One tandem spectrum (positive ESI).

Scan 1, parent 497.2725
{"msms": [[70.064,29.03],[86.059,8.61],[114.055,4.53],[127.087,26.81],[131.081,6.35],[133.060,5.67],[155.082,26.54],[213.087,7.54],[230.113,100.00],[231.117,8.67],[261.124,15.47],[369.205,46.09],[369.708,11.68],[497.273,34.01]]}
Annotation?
Tentatively CCC(C)C(NC(=O)C1CCCN1C(=O)CN)C(=O)N1CCCC1C(=O)NC(CC(N)=O)C(=O)O or a related isomer (C22H36N6O7, [M+H]+). Class: Polypeptides. Estimated probability 0.51. RT = 2.0 min.
Structure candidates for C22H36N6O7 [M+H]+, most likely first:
CCC(C)C(NC(=O)C1CCCN1C(=O)CN)C(=O)N1CCCC1C(=O)NC(CC(N)=O)C(=O)O: 21%
CC(C)CC(NC(=O)C1CCCN1C(=O)CN)C(=O)N1CCCC1C(=O)NC(CC(N)=O)C(=O)O (in silico): 5%
CCC(C)C(NC(=O)CNC(=O)C1CCCN1)C(=O)N1CCCC1C(=O)NC(CC(N)=O)C(=O)O (in silico): 3%
not listed: 71%
Peak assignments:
m/z 497.273 C22H37N6O7+ precursor
m/z 369.205 C21H27N3O3+•
m/z 230.113 C9H16N3O4+
m/z 213.087 C9H13N2O4+
m/z 155.082 C7H11N2O2+
m/z 133.060 C4H9N2O3+
m/z 131.081 C5H11N2O2+
m/z 127.087 C6H11N2O+
m/z 114.055 C5H8NO2+
m/z 86.059 C4H8NO+
m/z 70.064 C4H8N+

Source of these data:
Organism: Burkholderia
Instrument: impact
Extract: solid-phase extraction
Strain: Burkholderia dolosa AU0645
Medium: LB
Time: 24 h
Title: Burkholderia trimethoprim LB
